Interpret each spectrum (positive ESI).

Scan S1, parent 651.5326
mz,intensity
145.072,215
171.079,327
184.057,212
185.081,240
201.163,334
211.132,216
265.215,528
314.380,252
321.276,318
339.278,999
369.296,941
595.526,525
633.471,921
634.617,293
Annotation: Tentative composition C43H71O4+. This scan alone may not settle the call. Some main peaks are unassigned, so the spectrum may be mixed. It comes off at 2773 s.

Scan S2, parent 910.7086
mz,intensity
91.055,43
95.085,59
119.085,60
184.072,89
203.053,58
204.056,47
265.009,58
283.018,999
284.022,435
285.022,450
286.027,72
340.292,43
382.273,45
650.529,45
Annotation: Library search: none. Formula: undetermined. Small ions: 119.085 C9H11+, 95.085 C7H11+. It comes off at 2758 s.

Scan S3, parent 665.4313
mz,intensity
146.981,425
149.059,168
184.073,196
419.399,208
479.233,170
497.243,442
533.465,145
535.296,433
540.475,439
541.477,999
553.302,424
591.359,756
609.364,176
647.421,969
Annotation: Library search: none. Formula: undetermined. Precursor loses H2O to 647.421. It comes off at 2796 s.

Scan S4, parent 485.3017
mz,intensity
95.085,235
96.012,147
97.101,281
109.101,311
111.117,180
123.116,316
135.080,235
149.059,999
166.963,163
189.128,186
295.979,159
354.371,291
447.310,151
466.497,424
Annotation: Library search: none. Formula: undetermined. Small ions: 135.080 C9H11O+, 123.116 C9H15+, 111.117 C8H15+, 109.101 C8H13+, 97.101 C7H13+, 95.085 C7H11+. It comes off at 2780 s.

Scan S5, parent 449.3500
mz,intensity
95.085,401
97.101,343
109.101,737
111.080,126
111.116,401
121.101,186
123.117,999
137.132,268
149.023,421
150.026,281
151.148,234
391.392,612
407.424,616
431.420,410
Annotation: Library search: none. Formula: undetermined. Small ions: 151.148 C11H19+, 137.132 C10H17+, 123.117 C9H15+, 121.101 C9H13+, 111.116 C8H15+, 109.101 C8H13+, 97.101 C7H13+, 95.085 C7H11+. It comes off at 2792 s.

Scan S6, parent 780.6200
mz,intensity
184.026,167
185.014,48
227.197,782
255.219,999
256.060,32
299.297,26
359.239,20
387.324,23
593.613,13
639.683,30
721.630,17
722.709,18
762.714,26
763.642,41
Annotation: The ion is C42H86NO11+. Class: Glycerolipids. This scan alone may not settle the call. It comes off at 2754 s.

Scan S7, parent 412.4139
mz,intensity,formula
97.101,137,C7H13+
100.076,394,
109.101,188,C8H13+
146.081,115,
189.016,178,
301.140,659,
313.366,170,
326.341,200,C21H44NO+
338.378,520,C23H48N+
356.389,129,C23H50NO+
382.402,134,C25H52NO+
393.426,248,
394.403,999,C26H52NO+
412.416,667,C26H54NO2+ (precursor)
Annotation: Tentative composition C26H54NO2+. This scan alone may not settle the call. It comes off at 2810 s.

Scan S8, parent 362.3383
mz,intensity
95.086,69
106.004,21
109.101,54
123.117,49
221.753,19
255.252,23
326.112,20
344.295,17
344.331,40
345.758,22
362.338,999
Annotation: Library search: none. Formula: undetermined. Small ions: 123.117 C9H15+, 109.101 C8H13+, 95.086 C7H11+. It comes off at 2787 s.

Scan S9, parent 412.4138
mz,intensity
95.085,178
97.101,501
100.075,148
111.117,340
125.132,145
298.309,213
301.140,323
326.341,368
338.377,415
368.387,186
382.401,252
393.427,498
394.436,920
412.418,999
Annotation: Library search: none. Formula: undetermined. Small ions: 125.132 C9H17+, 111.117 C8H15+, 97.101 C7H13+, 95.085 C7H11+. It comes off at 2748 s.

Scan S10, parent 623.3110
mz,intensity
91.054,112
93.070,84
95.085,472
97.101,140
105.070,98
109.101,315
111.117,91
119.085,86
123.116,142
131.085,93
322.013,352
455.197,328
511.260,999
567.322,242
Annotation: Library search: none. Formula: undetermined. Small ions: 131.085 C10H11+, 123.116 C9H15+, 119.085 C9H11+, 111.117 C8H15+, 109.101 C8H13+, 105.070 C8H9+, 97.101 C7H13+, 95.085 C7H11+, 93.070 C7H9+, 91.054 C7H7+. It comes off at 2743 s.

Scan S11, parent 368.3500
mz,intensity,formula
95.085,11,
97.101,20,
111.117,12,
114.091,14,
294.315,49,C20H40N+
310.310,999,C20H40NO+
332.339,32,
333.342,13,
336.325,90,C22H42NO+
350.349,30,
351.352,13,
Annotation: Tentative composition C23H46NO2+. It comes off at 2800 s.
Candidates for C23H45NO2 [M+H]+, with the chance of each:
- N-(2-prop-2-enoxyethyl)octadecanamide, C=CCOCCNC(=O)CCCCCCCCCCCCCCCCC (0.12)
- N-(1-hydroxypropyl)-3,7,11,15-tetramethylhexadec-2-enamide, CCC(O)NC(=O)C=C(C)CCCC(C)CCCC(C)CCCC(C)C (0.04)
- not listed (0.84)

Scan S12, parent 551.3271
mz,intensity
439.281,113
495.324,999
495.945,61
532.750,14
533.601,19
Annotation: The ion is C34H48O4P+. This scan alone may not settle the call. Some main peaks are unassigned, so the spectrum may be mixed. It comes off at 2800 s.

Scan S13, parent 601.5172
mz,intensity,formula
93.070,240,C7H9+
95.085,999,C7H11+
97.101,327,C7H13+
107.085,238,C8H11+
109.101,651,C8H13+
111.117,155,C8H15+
121.101,454,C9H13+
123.116,371,C9H15+
135.116,427,C10H15+
137.132,151,C10H17+
149.132,241,C11H17+
263.236,190,C18H31O+
265.252,254,C18H33O+
601.518,832,C39H69O4+ (precursor)
Annotation: Ion C39H69O4+, likely [M+H-H2O]+ of C39H70O5; structure open. It comes off at 2759 s.

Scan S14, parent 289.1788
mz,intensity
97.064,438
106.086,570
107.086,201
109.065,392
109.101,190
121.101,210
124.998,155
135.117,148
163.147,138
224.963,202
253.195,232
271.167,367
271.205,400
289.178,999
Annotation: Tentative composition C18H25O3+. It comes off at 2785 s.

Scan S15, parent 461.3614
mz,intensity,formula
95.085,57,C7H11+
109.101,47,C8H13+
111.116,41,C8H15+
120.995,63,
121.101,46,C9H13+
123.080,33,
123.116,65,C9H15+
135.080,41,C9H11O+
149.023,999,C8H5O3+
149.057,39,
167.033,58,C8H7O4+
352.356,108,
429.420,55,
443.392,31,
Annotation: Ion C29H49O4+, likely [M+H]+ of C29H48O4; structure open. Class: Benzene and substituted derivatives. It comes off at 2812 s.
Candidates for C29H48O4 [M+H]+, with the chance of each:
- 1-O-decyl 2-O-undecyl benzene-1,2-dicarboxylate, CCCCCCCCCCCOC(=O)c1ccccc1C(=O)OCCCCCCCCCC (0.21)
- 1-O-decyl 2-O-(9-methyldecyl) benzene-1,2-dicarboxylate, CCCCCCCCCCOC(=O)c1ccccc1C(=O)OCCCCCCCCC(C)C (0.09)
- 2-O-(8-methylnonyl) 1-O-undecyl benzene-1,2-dicarboxylate, CCCCCCCCCCCOC(=O)c1ccccc1C(=O)OCCCCCCCC(C)C (0.05)
- 2-O-heptan-2-yl 1-O-tetradecyl benzene-1,2-dicarboxylate, CCCCCCCCCCCCCCOC(=O)c1ccccc1C(=O)OC(C)CCCCC (0.03)
- not listed (0.62)

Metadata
Source: Homo sapiens
Acquired on: LTQ Orbitrap Velos
Study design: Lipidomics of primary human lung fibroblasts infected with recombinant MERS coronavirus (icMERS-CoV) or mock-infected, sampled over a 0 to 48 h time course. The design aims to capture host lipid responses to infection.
Time: 48 h
Treatment: icMERS-CoV infection
Method: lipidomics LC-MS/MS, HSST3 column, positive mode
Material: primary lung fibroblasts
Project: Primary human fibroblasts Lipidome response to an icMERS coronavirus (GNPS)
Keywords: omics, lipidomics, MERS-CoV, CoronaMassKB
